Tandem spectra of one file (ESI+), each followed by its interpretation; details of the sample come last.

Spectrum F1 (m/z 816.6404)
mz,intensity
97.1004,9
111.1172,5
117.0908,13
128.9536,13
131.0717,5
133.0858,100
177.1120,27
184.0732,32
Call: Small ions: 133.0858 C6H13O3+, 117.0908 C6H13O2+. Often a marker: 133.0858 (polyethylene glycol unit); isomers are possible. RT 707 s.

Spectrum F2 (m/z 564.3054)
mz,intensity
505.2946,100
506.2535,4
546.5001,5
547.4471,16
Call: Likely the lipid LPC 20:5 (C28H48NO7P, [M+Na]+). Another ion of the same compound would help confirm this. RT 370 s.

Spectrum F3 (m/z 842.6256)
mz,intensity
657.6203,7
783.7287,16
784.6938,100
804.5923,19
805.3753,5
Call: Tentative composition C47H89NO9P+. Some main peaks are unassigned, so the spectrum may be mixed. RT 1130 s.

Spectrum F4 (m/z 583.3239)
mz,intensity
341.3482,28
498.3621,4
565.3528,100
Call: Tentative composition C32H48NaO8+. This scan alone may not settle the call. Some main peaks are unassigned, so the spectrum may be mixed. RT 450 s.

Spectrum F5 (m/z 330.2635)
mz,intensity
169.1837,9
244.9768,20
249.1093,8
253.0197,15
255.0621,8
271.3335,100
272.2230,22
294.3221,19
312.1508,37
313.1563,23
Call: Tentative composition C18H36NO4+. Some main peaks are unassigned, so the spectrum may be mixed. RT 227 s.

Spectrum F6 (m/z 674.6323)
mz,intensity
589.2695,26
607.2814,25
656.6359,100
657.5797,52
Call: Likely inorganic or metal-containing ion. RT 1529 s.

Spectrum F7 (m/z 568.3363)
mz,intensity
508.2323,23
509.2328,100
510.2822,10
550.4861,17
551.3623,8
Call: Tentative composition C28H52NNaO7P+. This scan alone may not settle the call. Some main peaks are unassigned, so the spectrum may be mixed. RT 452 s.

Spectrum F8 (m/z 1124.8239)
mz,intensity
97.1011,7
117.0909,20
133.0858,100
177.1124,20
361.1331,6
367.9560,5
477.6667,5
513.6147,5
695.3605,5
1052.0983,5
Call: Tentative composition C56H118NO20+. RT 647 s.
Peak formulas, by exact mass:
  97.1011 C7H13+
  117.0909 C6H13O2+
  133.0858 C6H13O3+
  177.1124 C8H17O4+
  361.1331 C12H25O12+
Possible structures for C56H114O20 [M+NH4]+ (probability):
  CCCCCCCCCCCCCCCCCCOCCOCCOCCOCCOCCOCCOCCOCCOCCOCCOCCOCCOCCOCCOCCOCCOCCOCCOCCO: 0.45
  none of these: 0.55

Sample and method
Organism or sample type: Homo sapiens
Mass spectrometer: LTQ Velos ETD
Study design: Plasma lipidomics (LC-MS/MS) of people in a rare undiagnosed disease network, their relatives and a reference population without known metabolic disease. The design supports comparing patient and family samples against reference individuals, with blanks and NIST plasma QCs monitoring data quality.
Clinical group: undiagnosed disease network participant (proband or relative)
Material: blood plasma
Method: LC-MS/MS lipidomics positive mode
Data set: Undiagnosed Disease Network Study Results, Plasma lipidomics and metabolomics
